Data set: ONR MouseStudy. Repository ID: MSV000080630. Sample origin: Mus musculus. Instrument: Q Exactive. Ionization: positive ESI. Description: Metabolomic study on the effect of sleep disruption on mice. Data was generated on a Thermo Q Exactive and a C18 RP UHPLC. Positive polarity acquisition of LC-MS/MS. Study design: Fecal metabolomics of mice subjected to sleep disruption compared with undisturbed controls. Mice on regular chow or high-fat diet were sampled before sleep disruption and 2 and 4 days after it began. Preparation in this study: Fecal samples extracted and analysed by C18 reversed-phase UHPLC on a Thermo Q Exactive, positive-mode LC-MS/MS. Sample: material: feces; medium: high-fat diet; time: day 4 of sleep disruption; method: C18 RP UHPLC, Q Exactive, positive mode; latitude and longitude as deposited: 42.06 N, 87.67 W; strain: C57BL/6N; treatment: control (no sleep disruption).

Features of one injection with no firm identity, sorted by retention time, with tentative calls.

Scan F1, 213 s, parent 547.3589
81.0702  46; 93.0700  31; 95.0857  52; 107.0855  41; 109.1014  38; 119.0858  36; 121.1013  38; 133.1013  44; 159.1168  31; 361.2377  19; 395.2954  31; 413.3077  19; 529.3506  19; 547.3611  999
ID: Ion formula probably C32H51O7+. A better scan would help confirm this. Estimated probability 0.75.
Assigned peaks: 81.0702 = C6H9+ | 93.0700 = C7H9+ | 95.0857 = C7H11+ | 107.0855 = C8H11+ | 109.1014 = C8H13+ | 119.0858 = C9H11+ | 121.1013 = C9H13+ | 133.1013 = C10H13+ | 159.1168 = C12H15+ | 361.2377 = C22H33O4+ | 395.2954 = C27H39O2+ | 413.3077 = C27H41O3+ | 529.3506 = C32H49O6+ | 547.3611 = C32H51O7+ precursor

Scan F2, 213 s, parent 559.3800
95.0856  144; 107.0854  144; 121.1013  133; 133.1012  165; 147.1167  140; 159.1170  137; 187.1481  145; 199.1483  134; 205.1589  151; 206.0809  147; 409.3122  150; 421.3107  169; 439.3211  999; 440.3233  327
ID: By mass alone: 159.1170 C12H15+, 147.1167 C11H15+, 133.1012 C10H13+, 121.1013 C9H13+, 107.0854 C8H11+, 95.0856 C7H11+.

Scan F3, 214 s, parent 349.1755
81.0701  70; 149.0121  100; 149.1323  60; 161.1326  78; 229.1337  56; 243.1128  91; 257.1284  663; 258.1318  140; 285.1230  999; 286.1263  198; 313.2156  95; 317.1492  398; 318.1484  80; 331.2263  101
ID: Likely formula C18H24N2O5 ([M+H]+, ion C18H25N2O5+). Estimated probability 0.90.
Assigned peaks: 81.0701 = C6H9+ | 149.1323 = C11H17+ | 161.1326 = C12H17+ | 229.1337 = C14H17N2O+ | 243.1128 = C14H15N2O2+ | 257.1284 = C15H17N2O2+ | 285.1230 = C16H17N2O3+ | 317.1492 = C17H21N2O4+

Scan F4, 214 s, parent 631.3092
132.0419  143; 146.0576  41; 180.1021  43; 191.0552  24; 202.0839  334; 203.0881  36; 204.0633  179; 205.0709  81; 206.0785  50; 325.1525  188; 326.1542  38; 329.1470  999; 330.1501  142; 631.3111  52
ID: Ion formula probably C33H44N4NaO7+. Estimated probability 0.51.
Structure candidates for C33H44N4O7 [M+Na]+, most likely first: CCC1=C(C)C(Cc2[nH]c(Cc3[nH]c(CC4NC(=O)C(C)=C4CCO)c(C)c3CCC(=O)O)c(CCC(=O)O)c2C)NC1=O, p=25% | other, p=75%
Assigned peaks: 132.0419 = C6H7NNaO+ | 146.0576 = C7H9NNaO+ | 180.1021 = C10H14NO2+ | 202.0839 = C10H13NNaO2+ | 204.0633 = C9H11NNaO3+ | 631.3111 = C33H44N4NaO7+ precursor

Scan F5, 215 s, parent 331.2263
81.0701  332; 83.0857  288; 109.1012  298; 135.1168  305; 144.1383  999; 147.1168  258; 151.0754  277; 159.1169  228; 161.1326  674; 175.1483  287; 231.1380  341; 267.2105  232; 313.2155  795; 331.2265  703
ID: Likely formula C21H30O3 ([M+H]+, ion C21H31O3+). Estimated probability 0.78.
Assigned peaks: 81.0701 = C6H9+ | 83.0857 = C6H11+ | 109.1012 = C8H13+ | 135.1168 = C10H15+ | 147.1168 = C11H15+ | 151.0754 = C9H11O2+ | 159.1169 = C12H15+ | 161.1326 = C12H17+ | 175.1483 = C13H19+ | 231.1380 = C15H19O2+ | 267.2105 = C20H27+ | 313.2155 = C21H29O2+ | 331.2265 = C21H31O3+ precursor

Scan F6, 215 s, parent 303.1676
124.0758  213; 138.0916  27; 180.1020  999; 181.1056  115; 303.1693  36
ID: Ion formula probably C17H23N2O3+. Estimated probability 0.53.
Assigned peaks: 124.0758 = C7H10NO+ | 180.1020 = C10H14NO2+ | 303.1693 = C17H23N2O3+ precursor

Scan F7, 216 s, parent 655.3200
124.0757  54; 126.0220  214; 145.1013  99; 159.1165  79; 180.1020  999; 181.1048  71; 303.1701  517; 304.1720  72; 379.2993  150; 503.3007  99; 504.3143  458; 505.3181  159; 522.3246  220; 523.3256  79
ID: By mass alone: 159.1165 C12H15+, 145.1013 C11H13+.

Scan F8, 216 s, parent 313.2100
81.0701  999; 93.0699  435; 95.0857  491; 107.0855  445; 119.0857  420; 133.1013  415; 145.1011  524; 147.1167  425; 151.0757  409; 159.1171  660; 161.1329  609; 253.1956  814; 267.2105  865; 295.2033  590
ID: By mass alone: 147.1167 C11H15+, 107.0855 C8H11+, 95.0857 C7H11+, 93.0699 C7H9+, 81.0701 C6H9+.

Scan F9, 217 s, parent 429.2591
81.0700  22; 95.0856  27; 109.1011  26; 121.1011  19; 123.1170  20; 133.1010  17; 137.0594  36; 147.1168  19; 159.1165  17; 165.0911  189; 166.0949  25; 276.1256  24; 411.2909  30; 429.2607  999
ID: Likely formula C24H38O5 ([M+Na]+, ion C24H38NaO5+). A better scan would help confirm this. Estimated probability 0.72.
Structure candidates for C24H38O5 [M+Na]+, most likely first: 3-alpha-7-beta-12-keto, CC(CCC(=O)O)C1CCC2C3C(O)CC4CC(O)CCC4(C)C3CC(=O)C12C, p=11% | other, p=89%
Assigned peaks: 81.0700 = C6H9+ | 95.0856 = C7H11+ | 109.1011 = C8H13+ | 121.1011 = C9H13+ | 123.1170 = C9H15+ | 133.1010 = C10H13+ | 137.0594 = C8H9O2+ | 147.1168 = C11H15+ | 159.1165 = C12H15+ | 165.0911 = C10H13O2+ | 429.2607 = C24H38NaO5+ precursor

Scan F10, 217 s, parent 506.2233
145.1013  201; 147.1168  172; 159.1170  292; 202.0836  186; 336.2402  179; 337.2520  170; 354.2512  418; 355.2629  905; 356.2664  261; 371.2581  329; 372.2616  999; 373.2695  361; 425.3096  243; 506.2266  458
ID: Ion formula probably C26H33N3NaO6+. A better scan would help confirm this.

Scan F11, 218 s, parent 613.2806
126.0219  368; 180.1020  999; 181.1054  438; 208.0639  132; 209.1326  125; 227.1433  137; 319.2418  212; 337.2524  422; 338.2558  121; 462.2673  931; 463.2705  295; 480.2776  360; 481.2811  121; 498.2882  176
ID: Tentatively 3-Sulfocholyltaurine, CC(CCC(=O)NCCS(=O)(=O)O)C1CCC2C3C(O)CC4CC(OS(=O)(=O)O)CCC4(C)C3CC(O)C12C or a related isomer (C26H45NO10S2, [M+NH4]+). Estimated probability 0.52.
Structure candidates for C26H45NO10S2 [M+NH4]+, most likely first: 3-Sulfocholyltaurine, CC(CCC(=O)NCCS(=O)(=O)O)C1CCC2C3C(O)CC4CC(OS(=O)(=O)O)CCC4(C)C3CC(O)C12C, p=27% | CC(CCC(=O)NCCS(=O)(=O)O)C1CCC2C3C(OS(=O)(=O)O)CC4CC(O)CCC4(C)C3CC(O)C12C, p=14% | CC(CCC(=O)NCCS(=O)(=O)O)C1CCC2C3C(O)CC4CC(O)CCC4(C)C3CC(OS(=O)(=O)O)C12C (in silico), p=3% | other, p=56%
Assigned peaks: 126.0219 = C2H8NO3S+ | 180.1020 = C10H14NO2+ | 208.0639 = C7H14NO4S+ | 227.1433 = C16H19O+ | 462.2673 = C22H40NO9+ | 480.2776 = C22H42NO10+

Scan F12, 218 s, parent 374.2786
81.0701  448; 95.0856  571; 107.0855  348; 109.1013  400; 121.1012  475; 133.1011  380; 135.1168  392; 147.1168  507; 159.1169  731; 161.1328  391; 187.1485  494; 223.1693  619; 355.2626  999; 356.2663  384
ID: Ranked ion formulas (unconfirmed): C22H36N3O2+ 0.75. The first would be C22H35N3O2 as [M+H]+. If C22H36N3O2+: fragment formulas: 223.1693 C14H23O2+, 187.1485 C14H19+, 161.1328 C12H17+, 159.1169 C12H15+, 147.1168 C11H15+, 135.1168 C10H15+, 133.1011 C10H13+, 121.1012 C9H13+, 109.1013 C8H13+, 107.0855 C8H11+, 95.0856 C7H11+, 81.0701 C6H9+.

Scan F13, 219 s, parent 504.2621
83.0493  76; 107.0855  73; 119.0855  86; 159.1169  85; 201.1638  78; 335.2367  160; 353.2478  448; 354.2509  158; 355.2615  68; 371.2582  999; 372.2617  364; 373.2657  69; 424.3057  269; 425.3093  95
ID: Ion formula probably C24H42NO8S+.

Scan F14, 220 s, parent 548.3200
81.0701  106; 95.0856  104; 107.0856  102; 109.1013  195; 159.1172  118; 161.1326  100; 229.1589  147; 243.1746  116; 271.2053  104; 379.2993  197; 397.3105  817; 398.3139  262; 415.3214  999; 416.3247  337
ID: Likely formula C27H46O8S ([M+NH4]+, ion C27H50NO8S+).

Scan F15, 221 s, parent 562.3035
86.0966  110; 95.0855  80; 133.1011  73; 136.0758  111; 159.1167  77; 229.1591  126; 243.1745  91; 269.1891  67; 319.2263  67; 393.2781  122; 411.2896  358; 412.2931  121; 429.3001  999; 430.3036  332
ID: Likely formula C27H44O9S ([M+NH4]+, ion C27H48NO9S+).

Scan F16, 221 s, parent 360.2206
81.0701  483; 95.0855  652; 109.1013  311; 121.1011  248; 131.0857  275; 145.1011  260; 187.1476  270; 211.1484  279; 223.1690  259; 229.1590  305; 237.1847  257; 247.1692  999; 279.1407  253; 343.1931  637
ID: Ion formula probably C18H34NO4S+. Estimated probability 0.76.
Assigned peaks: 81.0701 = C6H9+ | 95.0855 = C7H11+ | 109.1013 = C8H13+ | 121.1011 = C9H13+ | 131.0857 = C10H11+ | 145.1011 = C11H13+ | 187.1476 = C14H19+ | 211.1484 = C16H19+ | 223.1690 = C14H23O2+ | 229.1590 = C16H21O+ | 237.1847 = C15H25O2+ | 247.1692 = C16H23O2+ | 279.1407 = C16H23O2S+ | 343.1931 = C18H31O4S+

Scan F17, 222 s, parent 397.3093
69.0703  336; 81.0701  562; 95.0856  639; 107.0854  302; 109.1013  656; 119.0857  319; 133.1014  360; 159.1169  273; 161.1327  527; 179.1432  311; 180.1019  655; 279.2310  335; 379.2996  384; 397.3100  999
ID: Ion formula probably C27H41O2+. Estimated probability 0.85.
Structure candidates for C27H42O3 [M+H-H2O]+, most likely first: CC(CCC(=O)C(C)(C)O)C1CCC2C3=CC=C4CCCC(O)C4(C)C3CCC21C, p=7% | 25-hydroxy-24-oxocalciol, C=C1CCC(O)CC1=CC=C1CCCC2(C)C1CCC2C(C)CCC(=O)C(C)(C)O, p=6% | CC(CCC(=O)C(C)(C)O)C1CCC2C3=CC=C4CC(O)CCC4(C)C3CCC21C, p=5% | delta7-Dafachronic acid, CC(CCCC(C)C1CCC2C3=CCC4CC(=O)CCC4(C)C3CCC21C)C(=O)O, p=5% | other, p=77%
Assigned peaks: 69.0703 = C5H9+ | 81.0701 = C6H9+ | 95.0856 = C7H11+ | 107.0854 = C8H11+ | 109.1013 = C8H13+ | 119.0857 = C9H11+ | 133.1014 = C10H13+ | 159.1169 = C12H15+ | 161.1327 = C12H17+ | 179.1432 = C12H19O+ | 279.2310 = C18H31O2+ | 379.2996 = C27H39O+ | 397.3100 = C27H41O2+ precursor

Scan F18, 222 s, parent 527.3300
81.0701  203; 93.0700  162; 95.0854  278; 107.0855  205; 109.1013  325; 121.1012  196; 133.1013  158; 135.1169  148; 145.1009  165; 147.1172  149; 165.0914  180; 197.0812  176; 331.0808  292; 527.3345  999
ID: Ion formula probably C30H48NaO6+. This ion alone may not settle the call. Estimated probability 0.69.
Assigned peaks: 81.0701 = C6H9+ | 93.0700 = C7H9+ | 95.0854 = C7H11+ | 107.0855 = C8H11+ | 109.1013 = C8H13+ | 121.1012 = C9H13+ | 133.1013 = C10H13+ | 135.1169 = C10H15+ | 145.1009 = C11H13+ | 147.1172 = C11H15+ | 165.0914 = C10H13O2+ | 197.0812 = C10H13O4+ | 527.3345 = C30H48NaO6+ precursor

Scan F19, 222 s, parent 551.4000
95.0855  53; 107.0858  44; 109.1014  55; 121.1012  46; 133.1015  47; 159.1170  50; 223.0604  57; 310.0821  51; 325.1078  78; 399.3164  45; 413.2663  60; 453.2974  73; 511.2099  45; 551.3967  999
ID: By mass alone: 159.1170 C12H15+, 133.1015 C10H13+, 121.1012 C9H13+, 109.1014 C8H13+, 107.0858 C8H11+, 95.0855 C7H11+.

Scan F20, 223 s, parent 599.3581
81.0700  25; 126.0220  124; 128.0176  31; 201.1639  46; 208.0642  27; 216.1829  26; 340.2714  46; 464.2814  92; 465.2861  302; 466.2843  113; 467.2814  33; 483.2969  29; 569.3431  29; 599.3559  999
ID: Likely formula C33H52O8 ([M+Na]+, ion C33H52NaO8+). This ion alone may not settle the call. Estimated probability 0.88.
Assigned peaks: 81.0700 = C6H9+ | 201.1639 = C15H21+ | 465.2861 = C26H41O7+ | 483.2969 = C26H43O8+ | 569.3431 = C32H50NaO7+ | 599.3559 = C33H52NaO8+ precursor

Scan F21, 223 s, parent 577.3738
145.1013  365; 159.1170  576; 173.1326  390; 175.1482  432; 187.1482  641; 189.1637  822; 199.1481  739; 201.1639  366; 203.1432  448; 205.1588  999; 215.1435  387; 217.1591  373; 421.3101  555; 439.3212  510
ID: Ion formula probably C33H53O8+. Estimated probability 0.65.
Assigned peaks: 145.1013 = C11H13+ | 159.1170 = C12H15+ | 173.1326 = C13H17+ | 175.1482 = C13H19+ | 187.1482 = C14H19+ | 189.1637 = C14H21+ | 199.1481 = C15H19+ | 201.1639 = C15H21+ | 203.1432 = C14H19O+ | 205.1588 = C14H21O+ | 215.1435 = C15H19O+ | 217.1591 = C15H21O+ | 439.3212 = C29H43O3+

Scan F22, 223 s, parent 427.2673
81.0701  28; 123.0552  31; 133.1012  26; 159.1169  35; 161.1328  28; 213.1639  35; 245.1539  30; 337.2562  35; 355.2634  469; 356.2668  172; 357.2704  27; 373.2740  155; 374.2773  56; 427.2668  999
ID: The ion is C21H40NaO7+. This ion alone may not settle the call.

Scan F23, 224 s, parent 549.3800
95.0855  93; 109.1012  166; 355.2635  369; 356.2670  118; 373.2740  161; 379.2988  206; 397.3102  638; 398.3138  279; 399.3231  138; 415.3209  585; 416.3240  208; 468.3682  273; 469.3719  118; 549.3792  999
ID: Ion formula probably C32H53O7+. A better scan would help confirm this. Estimated probability 0.72.
Assigned peaks: 95.0855 = C7H11+ | 109.1012 = C8H13+ | 355.2635 = C24H35O2+ | 373.2740 = C24H37O3+ | 397.3102 = C27H41O2+ | 415.3209 = C27H43O3+ | 549.3792 = C32H53O7+ precursor

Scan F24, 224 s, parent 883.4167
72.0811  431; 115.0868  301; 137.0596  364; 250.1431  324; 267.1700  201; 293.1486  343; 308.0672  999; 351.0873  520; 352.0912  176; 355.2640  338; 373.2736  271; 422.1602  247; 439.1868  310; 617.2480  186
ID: By mass alone: 115.0868 C5H11N2O+, 72.0811 C4H10N+.

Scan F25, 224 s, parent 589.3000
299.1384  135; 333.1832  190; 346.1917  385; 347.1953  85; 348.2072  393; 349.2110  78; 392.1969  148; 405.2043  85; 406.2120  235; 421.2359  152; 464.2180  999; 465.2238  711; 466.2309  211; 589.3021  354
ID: Likely formula C33H40N4O6 ([M+H]+, ion C33H41N4O6+). Estimated probability 0.83.
Structure candidates for C33H40N4O6 [M+H]+, most likely first: CC=C1C(=CC2=NC(=Cc3[nH]c(CC4NC(=O)C(CC)=C4C)c(C)c3CCC(=O)O)C(CCC(=O)O)=C2C)NC(=O)C1C (in silico), p=10% | other, p=90%
Assigned peaks: 299.1384 = C17H19N2O3+ | 346.1917 = C22H24N3O+ | 348.2072 = C22H26N3O+ | 392.1969 = C23H26N3O3+ | 406.2120 = C24H28N3O3+ | 464.2180 = C26H30N3O5+ | 465.2238 = C26H31N3O5+• | 466.2309 = C26H32N3O5+ | 589.3021 = C33H41N4O6+ precursor

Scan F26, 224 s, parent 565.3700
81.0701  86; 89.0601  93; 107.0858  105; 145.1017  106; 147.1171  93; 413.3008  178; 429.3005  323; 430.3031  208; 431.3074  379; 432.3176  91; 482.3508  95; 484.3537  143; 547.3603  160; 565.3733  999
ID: Mass differences fit H2O to 547.3603. By mass alone: 147.1171 C11H15+, 145.1017 C11H13+, 107.0858 C8H11+, 89.0601 C4H9O2+, 81.0701 C6H9+. Often a marker: 89.0601 (polyethylene glycol unit); isomers are possible.

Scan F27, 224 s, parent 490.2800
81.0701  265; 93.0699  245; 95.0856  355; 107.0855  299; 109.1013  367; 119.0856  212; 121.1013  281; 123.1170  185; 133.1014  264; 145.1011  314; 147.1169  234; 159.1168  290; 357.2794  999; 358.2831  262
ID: Likely formula C24H40O7S ([M+NH4]+, ion C24H44NO7S+). Estimated probability 0.84.
Structure candidates for C24H40O7S [M+NH4]+, most likely first: 3-Ketopetromyzonol sulfate, CC(CCCOS(=O)(=O)O)C1CCC2C3C(O)CC4CC(=O)CCC4(C)C3CC(O)C12C, p=14% | CC(CCCO)C1CCC2C3C(O)CC4CC(=O)CCC4(C)C3CC(OS(=O)(=O)O)C12C (in silico), p=3% | other, p=83%
Assigned peaks: 81.0701 = C6H9+ | 93.0699 = C7H9+ | 95.0856 = C7H11+ | 107.0855 = C8H11+ | 109.1013 = C8H13+ | 119.0856 = C9H11+ | 121.1013 = C9H13+ | 123.1170 = C9H15+ | 133.1014 = C10H13+ | 145.1011 = C11H13+ | 147.1169 = C11H15+ | 159.1168 = C12H15+

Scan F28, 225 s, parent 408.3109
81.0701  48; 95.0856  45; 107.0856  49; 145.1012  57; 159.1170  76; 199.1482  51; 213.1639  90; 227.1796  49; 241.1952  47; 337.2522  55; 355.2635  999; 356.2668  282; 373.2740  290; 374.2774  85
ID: Tentatively 7alpha-hydroxy-3-oxo-5beta-cholan-24-oate, CC(CCC(=O)O)C1CCC2C3C(O)CC4CC(=O)CCC4(C)C3CCC12C or a related isomer (C24H38O4, [M+NH4]+). Class: Steroids and steroid derivatives. Estimated probability 0.69.
Structure candidates for C24H38O4 [M+NH4]+, most likely first: Apocholic acid, CC(CCC(=O)O)C1CCC2=C3CCC4CC(O)CCC4(C)C3CC(O)C21C, p=30% | 7alpha-hydroxy-3-oxo-5beta-cholan-24-oate, CC(CCC(=O)O)C1CCC2C3C(O)CC4CC(=O)CCC4(C)C3CCC12C, p=12% | other, p=58%
Assigned peaks: 81.0701 = C6H9+ | 95.0856 = C7H11+ | 107.0856 = C8H11+ | 145.1012 = C11H13+ | 159.1170 = C12H15+ | 199.1482 = C15H19+ | 213.1639 = C16H21+ | 337.2522 = C24H33O+ | 355.2635 = C24H35O2+ | 373.2740 = C24H37O3+

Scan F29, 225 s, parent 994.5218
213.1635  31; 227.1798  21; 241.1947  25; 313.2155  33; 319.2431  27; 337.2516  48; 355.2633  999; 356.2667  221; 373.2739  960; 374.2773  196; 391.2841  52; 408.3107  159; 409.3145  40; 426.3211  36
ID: Ion formula probably C48H84NO16S2+. This ion alone may not settle the call. Estimated probability 0.86.
Assigned peaks: 337.2516 = C24H33O+ | 355.2633 = C24H35O2+ | 373.2739 = C24H37O3+ | 391.2841 = C24H39O4+ | 408.3107 = C24H42NO4+
